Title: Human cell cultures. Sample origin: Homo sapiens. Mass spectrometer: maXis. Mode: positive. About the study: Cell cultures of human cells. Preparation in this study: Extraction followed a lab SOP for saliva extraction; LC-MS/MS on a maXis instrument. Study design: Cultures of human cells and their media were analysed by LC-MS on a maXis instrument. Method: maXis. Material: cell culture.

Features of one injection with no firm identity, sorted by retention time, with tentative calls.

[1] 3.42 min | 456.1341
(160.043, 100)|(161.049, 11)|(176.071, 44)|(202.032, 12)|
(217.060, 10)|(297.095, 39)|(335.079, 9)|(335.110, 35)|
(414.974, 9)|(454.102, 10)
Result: Formula candidates: C20H26NO9S+, score 0.14.

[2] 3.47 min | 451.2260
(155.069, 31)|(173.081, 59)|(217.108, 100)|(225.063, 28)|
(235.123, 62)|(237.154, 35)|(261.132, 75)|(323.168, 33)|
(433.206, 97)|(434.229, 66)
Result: Best ion formula, uncertain: C20H35O11+. This scan alone may not settle the call. Much of the strong signal is not assigned to this ion.

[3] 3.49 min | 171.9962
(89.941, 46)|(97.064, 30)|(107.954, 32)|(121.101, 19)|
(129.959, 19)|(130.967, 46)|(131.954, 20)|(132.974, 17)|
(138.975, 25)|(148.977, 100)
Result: Likely inorganic or metal-containing ion. This scan alone may not settle the call. Confidence 0.78.

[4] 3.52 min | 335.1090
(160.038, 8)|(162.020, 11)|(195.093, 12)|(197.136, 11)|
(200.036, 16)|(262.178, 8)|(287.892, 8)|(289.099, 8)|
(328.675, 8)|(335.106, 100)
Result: Best ion formula, uncertain: C16H19N2O4S+. This scan alone may not settle the call.

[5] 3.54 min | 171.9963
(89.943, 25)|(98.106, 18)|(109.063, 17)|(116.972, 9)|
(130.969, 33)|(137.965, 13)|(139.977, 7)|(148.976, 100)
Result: Likely inorganic or metal-containing ion. Confidence 0.80.

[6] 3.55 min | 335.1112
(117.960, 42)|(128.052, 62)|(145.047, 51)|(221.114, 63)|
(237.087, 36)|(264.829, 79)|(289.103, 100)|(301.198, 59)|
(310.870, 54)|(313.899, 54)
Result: Ion formula C16H19N2O4S+; adduct and structure open. This scan alone may not settle the call.

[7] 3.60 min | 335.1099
(113.047, 29)|(116.066, 22)|(129.022, 19)|(159.086, 20) [C8H15OS+]|
(176.075, 33) [C7H14NO2S+]|(202.036, 19)|(217.067, 92) [C8H13N2O3S+]|(220.042, 52)|
(283.169, 19)|(335.106, 100) [C16H19N2O4S+ precursor]
Result: Tentatively Penicillin G, CC1(C)SC2C(NC(=O)Cc3ccccc3)C(=O)N2C1C(=O)O or a related isomer (C16H18N2O4S, [M+H]+). Confidence 0.58.
Chance of each structure for C16H18N2O4S [M+H]+: Penicillin G, CC1(C)SC2C(NC(=O)Cc3ccccc3)C(=O)N2C1C(=O)O 0.58; none of these 0.42

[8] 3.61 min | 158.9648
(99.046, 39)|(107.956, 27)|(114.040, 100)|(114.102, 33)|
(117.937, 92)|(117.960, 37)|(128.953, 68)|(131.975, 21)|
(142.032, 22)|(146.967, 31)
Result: Mass differences fit CH2O to 128.953.

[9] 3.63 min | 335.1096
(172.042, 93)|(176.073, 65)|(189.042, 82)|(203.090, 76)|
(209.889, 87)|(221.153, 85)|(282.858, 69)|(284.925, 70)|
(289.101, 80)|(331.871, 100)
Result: Best ion formula, uncertain: C16H19N2O4S+. This scan alone may not settle the call.

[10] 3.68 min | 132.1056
(86.098, 100) [C5H12N+ loss of CH2O2]|(89.063, 21)|(113.966, 15)
Result: C6H14NO2+; most likely C6H13NO2 as [M+H]+. No structure assigned. Confidence 0.82.
Chance of each structure for C6H13NO2 [M+H]+: Isoleucine, CCC(C)C(N)C(=O)O 0.09; Leucine, CC(C)CC(N)C(=O)O 0.05; none of these 0.86

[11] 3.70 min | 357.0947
(181.073, 6) [C10H10N2Na+]|(182.025, 47)|(198.053, 100) [C10H9NNaO2+]|(199.054, 11)|
(216.063, 7) [C10H11NNaO3+]|(239.078, 8) [C12H12N2NaO2+]|(257.090, 6) [C12H14N2NaO3+]|(261.020, 16)|
(313.100, 9) [C15H18N2NaO2S+ loss of CO2]|(355.065, 19)
Result: C16H18N2NaO4S+; most likely C16H18N2O4S as [M+Na]+. No structure assigned. Confidence 0.72.
Chance of each structure for C16H18N2O4S [M+Na]+: Penicillin G, CC1(C)SC2C(NC(=O)Cc3ccccc3)C(=O)N2C1C(=O)O 0.24; Cc1ccc(C(=O)NC2C(=O)N3C2SC(C)(C)C3C(=O)O)cc1 0.10; none of these 0.66

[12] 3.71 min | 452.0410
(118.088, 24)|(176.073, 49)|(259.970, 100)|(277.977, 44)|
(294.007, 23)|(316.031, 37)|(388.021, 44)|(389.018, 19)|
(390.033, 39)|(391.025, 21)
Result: Mass differences fit CH2O2 + H2O to 388.021. Small ions: 118.088 C5H12NO2+. Formula candidates: C17H14N3O10S+, score 0.38.

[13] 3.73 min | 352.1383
(114.037, 5) [C5H8NS+]|(160.043, 94) [C6H10NO2S+]|(161.045, 12)|(176.071, 100) [C10H10NO2+]|
(177.076, 12)|(189.070, 9)|(335.106, 47) [C16H19N2O4S+ loss of NH3]|(336.108, 7)
Result: Likely Penicillin G, CC1(C)SC2C(NC(=O)Cc3ccccc3)C(=O)N2C1C(=O)O or a close isomer (C16H18N2O4S, [M+NH4]+). Class: Peptidomimetics. Confidence 0.83.
Chance of each structure for C16H18N2O4S [M+NH4]+: Penicillin G, CC1(C)SC2C(NC(=O)Cc3ccccc3)C(=O)N2C1C(=O)O 0.83; none of these 0.17

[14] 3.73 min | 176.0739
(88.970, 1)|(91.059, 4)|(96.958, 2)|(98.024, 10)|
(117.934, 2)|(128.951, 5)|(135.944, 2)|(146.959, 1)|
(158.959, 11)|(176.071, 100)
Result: Best ion formula, uncertain: C10H10NO2+. This scan alone may not settle the call.

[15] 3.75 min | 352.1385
(114.038, 8) [C5H8NS+]|(160.043, 100) [C6H10NO2S+]|(161.046, 9)|(176.071, 96) [C10H10NO2+]|
(177.076, 14)|(189.068, 9)|(261.018, 4)|(335.105, 42) [C16H19N2O4S+ loss of NH3]|
(336.107, 7)
Result: Likely Penicillin G, CC1(C)SC2C(NC(=O)Cc3ccccc3)C(=O)N2C1C(=O)O or a close isomer (C16H18N2O4S, [M+NH4]+). Confidence 0.84.
Chance of each structure for C16H18N2O4S [M+NH4]+: Penicillin G, CC1(C)SC2C(NC(=O)Cc3ccccc3)C(=O)N2C1C(=O)O 0.84; none of these 0.16

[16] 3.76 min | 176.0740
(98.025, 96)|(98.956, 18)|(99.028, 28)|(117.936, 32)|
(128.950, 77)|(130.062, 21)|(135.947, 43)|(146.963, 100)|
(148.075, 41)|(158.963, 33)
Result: Best ion formula, uncertain: C10H10NO2+. This scan alone may not settle the call.

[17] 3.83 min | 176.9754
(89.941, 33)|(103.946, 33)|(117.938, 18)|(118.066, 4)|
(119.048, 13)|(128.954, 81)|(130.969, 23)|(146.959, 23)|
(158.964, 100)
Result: Likely inorganic or metal-containing ion. Confidence 0.80.

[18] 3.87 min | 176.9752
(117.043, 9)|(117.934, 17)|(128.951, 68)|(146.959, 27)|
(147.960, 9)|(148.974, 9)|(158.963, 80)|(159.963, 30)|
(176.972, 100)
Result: Likely inorganic or metal-containing ion. Confidence 0.80.

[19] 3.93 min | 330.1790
(105.004, 6)|(137.133, 44) [C10H17+]|(138.137, 5)|(177.023, 24) [C6H9O4S+]|
(194.048, 100) [C6H12NO4S+]|(195.050, 8)|(196.044, 4)
Result: C16H28NO4S+; most likely C16H27NO4S as [M+H]+. No structure assigned. Confidence 0.77.
Chance of each structure for C16H27NO4S [M+H]+: CC1(C)C2CCC1(C)C(OC(=O)CCSCC(N)C(=O)O)C2 (in silico) 0.15; none of these 0.85

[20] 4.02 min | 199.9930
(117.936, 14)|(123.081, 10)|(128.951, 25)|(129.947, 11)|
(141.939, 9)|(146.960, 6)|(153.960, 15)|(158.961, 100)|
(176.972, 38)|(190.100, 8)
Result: Likely inorganic or metal-containing ion. Confidence 0.80.

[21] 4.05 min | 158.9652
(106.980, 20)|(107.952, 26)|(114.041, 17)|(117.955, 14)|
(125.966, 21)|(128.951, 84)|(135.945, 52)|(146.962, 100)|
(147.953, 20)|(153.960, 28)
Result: Likely inorganic or metal-containing ion. Confidence 0.80.

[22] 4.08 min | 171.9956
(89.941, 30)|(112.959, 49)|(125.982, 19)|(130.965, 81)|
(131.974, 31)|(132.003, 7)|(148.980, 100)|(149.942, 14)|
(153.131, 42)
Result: Likely inorganic or metal-containing ion. Confidence 0.80.

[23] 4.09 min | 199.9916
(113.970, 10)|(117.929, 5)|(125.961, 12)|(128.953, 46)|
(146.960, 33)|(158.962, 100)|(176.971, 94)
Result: Likely inorganic or metal-containing ion. Confidence 0.80.

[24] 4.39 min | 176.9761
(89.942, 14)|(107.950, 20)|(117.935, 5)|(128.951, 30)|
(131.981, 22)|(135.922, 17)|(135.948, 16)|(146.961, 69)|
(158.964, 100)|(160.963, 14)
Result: Likely inorganic or metal-containing ion. Confidence 0.80.

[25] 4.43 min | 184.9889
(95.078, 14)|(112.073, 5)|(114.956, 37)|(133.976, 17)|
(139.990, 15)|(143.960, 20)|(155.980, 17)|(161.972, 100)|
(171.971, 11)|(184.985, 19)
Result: Likely inorganic or metal-containing ion. This scan alone may not settle the call. Confidence 0.73.

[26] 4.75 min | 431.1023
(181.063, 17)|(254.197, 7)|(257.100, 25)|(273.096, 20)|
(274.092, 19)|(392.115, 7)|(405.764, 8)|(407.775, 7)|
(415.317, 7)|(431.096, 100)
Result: Best ion formula, uncertain: C25H19O5S+. This scan alone may not settle the call.

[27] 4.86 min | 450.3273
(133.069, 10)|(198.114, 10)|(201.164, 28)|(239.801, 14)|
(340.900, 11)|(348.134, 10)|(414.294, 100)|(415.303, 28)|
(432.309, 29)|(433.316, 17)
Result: Ion formula C26H44NO5+; adduct and structure open. Much of the strong signal is not assigned to this ion.

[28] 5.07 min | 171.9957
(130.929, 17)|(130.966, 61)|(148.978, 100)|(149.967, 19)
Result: Likely inorganic or metal-containing ion. This scan alone may not settle the call. Confidence 0.78.

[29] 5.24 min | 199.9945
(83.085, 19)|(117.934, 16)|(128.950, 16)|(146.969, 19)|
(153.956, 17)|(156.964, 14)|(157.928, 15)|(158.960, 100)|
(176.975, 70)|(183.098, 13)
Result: Likely inorganic or metal-containing ion. Confidence 0.80.

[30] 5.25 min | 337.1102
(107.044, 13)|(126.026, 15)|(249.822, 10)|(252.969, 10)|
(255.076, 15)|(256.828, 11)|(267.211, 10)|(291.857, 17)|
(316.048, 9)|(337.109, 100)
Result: Ion formula C18H18NaO5+; adduct and structure open. This ion alone may not settle the call.
